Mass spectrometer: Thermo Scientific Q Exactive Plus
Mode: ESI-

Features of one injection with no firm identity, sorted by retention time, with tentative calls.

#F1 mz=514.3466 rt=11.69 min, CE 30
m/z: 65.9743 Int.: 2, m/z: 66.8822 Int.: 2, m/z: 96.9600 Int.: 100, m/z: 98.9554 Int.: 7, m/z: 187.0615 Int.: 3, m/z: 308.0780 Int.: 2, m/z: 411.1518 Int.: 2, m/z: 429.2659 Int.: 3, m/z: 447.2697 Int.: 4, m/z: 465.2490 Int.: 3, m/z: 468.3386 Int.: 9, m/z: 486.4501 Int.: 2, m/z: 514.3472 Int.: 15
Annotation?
Ion formula C28H49O8-; adduct and structure open. The selected precursor is its M+1 isotope peak. The spectrum may be mixed.

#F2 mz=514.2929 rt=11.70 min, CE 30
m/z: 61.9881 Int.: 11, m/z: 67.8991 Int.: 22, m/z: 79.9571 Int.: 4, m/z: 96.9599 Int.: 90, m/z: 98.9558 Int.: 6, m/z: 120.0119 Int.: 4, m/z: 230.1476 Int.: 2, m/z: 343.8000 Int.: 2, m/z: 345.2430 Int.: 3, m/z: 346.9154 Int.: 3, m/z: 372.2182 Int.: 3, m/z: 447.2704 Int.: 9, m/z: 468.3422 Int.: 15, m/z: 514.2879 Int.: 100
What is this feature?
Ion formula C27H45O7S-; adduct and structure open. The selected precursor is its M+1 isotope peak. Estimated probability 0.95. The spectrum may be mixed.

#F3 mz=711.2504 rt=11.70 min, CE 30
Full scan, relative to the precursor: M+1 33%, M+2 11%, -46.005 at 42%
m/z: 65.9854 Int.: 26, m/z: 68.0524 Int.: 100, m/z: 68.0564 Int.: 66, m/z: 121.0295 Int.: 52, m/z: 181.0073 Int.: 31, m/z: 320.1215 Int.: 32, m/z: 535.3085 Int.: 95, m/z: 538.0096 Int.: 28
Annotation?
Best ion formula, uncertain: C33H43O17-. A better scan would help confirm this. Much of the strong signal is not assigned to this ion.

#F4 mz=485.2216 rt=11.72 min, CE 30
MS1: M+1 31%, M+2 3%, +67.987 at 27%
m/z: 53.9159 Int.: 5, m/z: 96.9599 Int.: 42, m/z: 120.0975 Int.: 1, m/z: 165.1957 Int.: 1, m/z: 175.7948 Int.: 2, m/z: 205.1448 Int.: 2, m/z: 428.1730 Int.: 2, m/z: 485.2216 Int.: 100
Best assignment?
Best ion formula, uncertain: C24H37O8S-. Estimated probability 0.57.
Peak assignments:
  485.2216 C24H37O8S- precursor
  96.9599 HO4S-

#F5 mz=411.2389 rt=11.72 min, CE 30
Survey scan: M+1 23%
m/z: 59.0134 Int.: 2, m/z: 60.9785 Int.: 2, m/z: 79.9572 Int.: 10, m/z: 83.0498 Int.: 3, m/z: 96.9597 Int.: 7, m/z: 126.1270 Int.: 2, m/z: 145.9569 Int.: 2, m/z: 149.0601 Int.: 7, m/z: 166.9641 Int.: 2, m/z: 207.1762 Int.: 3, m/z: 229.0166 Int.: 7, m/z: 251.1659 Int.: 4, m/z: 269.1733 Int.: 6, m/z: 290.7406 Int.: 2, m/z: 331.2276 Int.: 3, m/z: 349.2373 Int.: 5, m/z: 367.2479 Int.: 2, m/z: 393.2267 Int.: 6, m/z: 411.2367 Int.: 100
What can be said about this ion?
Best ion formula, uncertain: C22H35O7-. A better scan would help confirm this.

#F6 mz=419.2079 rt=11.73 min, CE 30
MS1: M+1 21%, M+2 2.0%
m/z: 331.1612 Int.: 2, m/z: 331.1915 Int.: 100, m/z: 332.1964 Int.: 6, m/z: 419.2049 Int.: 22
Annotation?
Best ion formula, uncertain: C23H31O7-. Estimated probability 0.86.
Peak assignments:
  419.2049 C23H31O7- precursor
  331.1915 C20H27O4- (C3H4O3 lost)

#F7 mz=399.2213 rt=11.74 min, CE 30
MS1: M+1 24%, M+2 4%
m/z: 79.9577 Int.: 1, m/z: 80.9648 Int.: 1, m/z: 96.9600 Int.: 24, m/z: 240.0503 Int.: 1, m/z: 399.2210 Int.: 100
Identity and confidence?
Likely formula C21H36O5S ([M-H]-, ion C21H35O5S-). Estimated probability 0.79.
Chance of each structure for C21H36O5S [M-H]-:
  CC(O)C1CCC2C3CCC4CC(OS(=O)(=O)O)CCC4(C)C3CCC12C, p=13%
  CC12CCCCC1CCC1C2CCC2(C)C(CC(O)OS(=O)(=O)O)CCC12, p=8%
  CC(OS(=O)(=O)O)C1CCC2C3CCC4CC(O)CCC4(C)C3CCC12C, p=4%
  other, p=75%
Peak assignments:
  399.2210 C21H35O5S- precursor
  96.9600 HO4S-

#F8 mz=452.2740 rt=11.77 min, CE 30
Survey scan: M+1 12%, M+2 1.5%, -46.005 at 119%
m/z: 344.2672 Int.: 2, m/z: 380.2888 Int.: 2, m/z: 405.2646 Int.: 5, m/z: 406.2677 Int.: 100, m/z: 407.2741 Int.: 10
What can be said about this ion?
Ion formula C25H39O7-; adduct and structure open. The selected precursor is its M+1 isotope peak.

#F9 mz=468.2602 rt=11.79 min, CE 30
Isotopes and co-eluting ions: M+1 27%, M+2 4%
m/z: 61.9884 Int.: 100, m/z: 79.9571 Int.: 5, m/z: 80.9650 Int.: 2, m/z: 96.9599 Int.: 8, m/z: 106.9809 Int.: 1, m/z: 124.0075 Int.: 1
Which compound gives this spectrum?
Candidate ion formulas, none certain: C24H38NO8-, score 0.65.

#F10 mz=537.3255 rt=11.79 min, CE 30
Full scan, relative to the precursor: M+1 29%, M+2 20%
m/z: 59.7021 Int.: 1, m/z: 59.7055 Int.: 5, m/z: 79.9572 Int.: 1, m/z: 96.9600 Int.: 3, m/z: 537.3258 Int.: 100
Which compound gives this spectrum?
Ion formula C30H49O6S-; adduct and structure open.

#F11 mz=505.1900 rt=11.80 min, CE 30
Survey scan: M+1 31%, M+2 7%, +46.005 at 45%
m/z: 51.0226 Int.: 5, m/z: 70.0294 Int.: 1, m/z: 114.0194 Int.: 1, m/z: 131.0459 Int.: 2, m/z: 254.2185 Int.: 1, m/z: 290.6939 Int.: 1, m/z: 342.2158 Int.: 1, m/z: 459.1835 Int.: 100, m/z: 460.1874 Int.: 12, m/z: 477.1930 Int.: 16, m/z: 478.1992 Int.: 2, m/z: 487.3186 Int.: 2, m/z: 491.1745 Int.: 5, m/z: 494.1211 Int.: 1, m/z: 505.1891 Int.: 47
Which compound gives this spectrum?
Candidate ion formulas, none certain: C27H26FN4O5-, score 0.19. Losses from the precursor: CH2O2 to 459.1835.

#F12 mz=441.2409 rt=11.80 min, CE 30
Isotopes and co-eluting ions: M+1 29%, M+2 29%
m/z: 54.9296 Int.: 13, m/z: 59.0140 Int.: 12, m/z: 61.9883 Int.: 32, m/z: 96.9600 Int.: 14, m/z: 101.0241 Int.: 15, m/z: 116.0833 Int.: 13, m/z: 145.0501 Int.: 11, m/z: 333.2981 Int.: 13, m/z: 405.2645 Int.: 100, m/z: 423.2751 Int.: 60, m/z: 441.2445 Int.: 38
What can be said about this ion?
Best ion formula, uncertain: C24H38ClO5-. Class: Steroids and steroid derivatives. A better scan would help confirm this. Estimated probability 0.85.
Peak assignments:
  441.2445 C24H38ClO5- precursor
  405.2645 C24H37O5- (HCl lost)
  145.0501 C6H9O4-
  101.0241 C4H5O3-
  59.0140 C2H3O2-

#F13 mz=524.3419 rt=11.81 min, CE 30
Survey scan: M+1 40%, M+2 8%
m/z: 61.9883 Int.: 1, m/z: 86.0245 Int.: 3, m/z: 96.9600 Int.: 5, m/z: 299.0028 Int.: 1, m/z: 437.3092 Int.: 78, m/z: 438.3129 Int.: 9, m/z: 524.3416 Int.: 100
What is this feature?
Candidate ion formulas, none certain: C29H50NO5S-, score 0.57. The first would be C29H51NO5S as [M-H]-. Assuming C29H50NO5S-: peaks explained: 437.3092 C26H45O3S-, 96.9600 HO4S-, 86.0245 C3H4NO2-.

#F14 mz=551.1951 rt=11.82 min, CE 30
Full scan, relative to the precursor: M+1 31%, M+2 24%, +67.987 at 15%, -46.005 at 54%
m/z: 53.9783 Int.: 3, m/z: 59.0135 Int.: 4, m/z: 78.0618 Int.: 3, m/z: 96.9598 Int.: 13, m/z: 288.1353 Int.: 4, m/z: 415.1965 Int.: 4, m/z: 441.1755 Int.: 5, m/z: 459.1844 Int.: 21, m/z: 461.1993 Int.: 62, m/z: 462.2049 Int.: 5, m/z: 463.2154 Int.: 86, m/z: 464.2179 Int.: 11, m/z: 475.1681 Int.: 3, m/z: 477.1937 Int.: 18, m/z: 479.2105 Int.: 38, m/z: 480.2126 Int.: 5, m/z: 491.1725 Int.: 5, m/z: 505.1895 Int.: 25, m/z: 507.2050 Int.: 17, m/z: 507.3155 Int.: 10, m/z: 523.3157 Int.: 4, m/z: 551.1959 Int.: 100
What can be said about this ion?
Losses from the precursor: CO2 to 507.2050, CH2O2 to 505.1895, C2H2O3 to 477.1937.

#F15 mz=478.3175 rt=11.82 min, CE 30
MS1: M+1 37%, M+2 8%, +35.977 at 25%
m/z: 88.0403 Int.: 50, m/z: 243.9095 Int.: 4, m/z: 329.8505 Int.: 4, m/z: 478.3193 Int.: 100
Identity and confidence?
Tentatively Cholylsarcosine, CC(CCC(=O)N(C)CC(=O)O)C1CCC2C3C(O)CC4CC(O)CCC4(C)C3CC(O)C12C or a related isomer (C27H45NO6, [M-H]-). Estimated probability 0.54.
Chance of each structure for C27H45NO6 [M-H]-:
  Cholylsarcosine, CC(CCC(=O)N(C)CC(=O)O)C1CCC2C3C(O)CC4CC(O)CCC4(C)C3CC(O)C12C, p=35%
  Ala-CA, CC(NC(=O)CCC(C)C1CCC2C3C(O)CC4CC(O)CCC4(C)C3CC(O)C12C)C(=O)O, p=12%
  CNCC(=O)OC1CCC2(C)C(C1)CC(O)C1C2CC(O)C2(C)C(C(C)CCC(=O)O)CCC12, p=5%
  Ala-aMCA, CC(NC(=O)CCC(C)C1CCC2C3C(O)C(O)C4CC(O)CCC4(C)C3CCC12C)C(=O)O (in silico), p=4%
  other, p=44%
Peak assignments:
  478.3193 C27H44NO6- precursor
  88.0403 C3H6NO2-

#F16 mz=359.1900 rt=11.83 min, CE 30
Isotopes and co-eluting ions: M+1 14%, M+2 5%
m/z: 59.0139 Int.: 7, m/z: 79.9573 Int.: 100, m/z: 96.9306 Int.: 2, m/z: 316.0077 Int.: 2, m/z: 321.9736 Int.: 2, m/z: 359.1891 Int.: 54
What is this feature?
Likely formula C18H32O5S ([M-H]-, ion C18H31O5S-). A better scan would help confirm this. Estimated probability 0.81.
Chance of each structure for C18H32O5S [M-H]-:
  12-sulfooctadeca-9,12-dienoic acid, CCCCCC=C(CC=CCCCCCCCC(=O)O)S(=O)(=O)O, p=13%
  CCCCCC=CC=CC(CCCCCCCC(=O)O)S(=O)(=O)O (in silico), p=7%
  other, p=80%
Peak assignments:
  359.1891 C18H31O5S- precursor
  59.0139 C2H3O2-

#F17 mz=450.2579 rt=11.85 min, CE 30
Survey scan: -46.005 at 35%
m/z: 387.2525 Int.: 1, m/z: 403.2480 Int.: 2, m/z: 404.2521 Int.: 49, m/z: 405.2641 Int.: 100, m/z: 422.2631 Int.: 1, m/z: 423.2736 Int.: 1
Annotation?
Ion formula C25H37O7-; adduct and structure open. Class: Steroids and steroid derivatives. The selected precursor is its M+1 isotope peak. Estimated probability 0.93.

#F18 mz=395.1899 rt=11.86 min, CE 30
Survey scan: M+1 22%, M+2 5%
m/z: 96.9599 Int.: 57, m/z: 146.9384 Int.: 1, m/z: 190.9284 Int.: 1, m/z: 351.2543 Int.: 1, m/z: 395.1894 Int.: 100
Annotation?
Tentatively pregnenolone sulfate, CC(=O)C1CCC2C3CC=C4CC(OS(=O)(=O)O)CCC4(C)C3CCC12C (C21H32O5S, [M-H]-). Estimated probability 0.61.
Chance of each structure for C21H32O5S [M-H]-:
  pregnenolone sulfate, CC(=O)C1CCC2C3CC=C4CC(OS(=O)(=O)O)CCC4(C)C3CCC12C, p=61%
  other, p=39%
Peak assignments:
  395.1894 C21H31O5S- precursor
  96.9599 HO4S-

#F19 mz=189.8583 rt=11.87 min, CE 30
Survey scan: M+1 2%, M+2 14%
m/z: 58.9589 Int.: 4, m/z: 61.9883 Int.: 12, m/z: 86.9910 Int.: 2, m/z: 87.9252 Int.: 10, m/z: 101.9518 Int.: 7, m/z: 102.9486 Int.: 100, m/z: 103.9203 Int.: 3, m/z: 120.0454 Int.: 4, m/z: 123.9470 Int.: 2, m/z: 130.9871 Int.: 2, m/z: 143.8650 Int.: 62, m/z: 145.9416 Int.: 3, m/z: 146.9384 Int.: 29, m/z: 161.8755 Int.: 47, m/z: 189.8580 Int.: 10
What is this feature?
Reads as inorganic or metal-containing ion. Estimated probability 0.80.
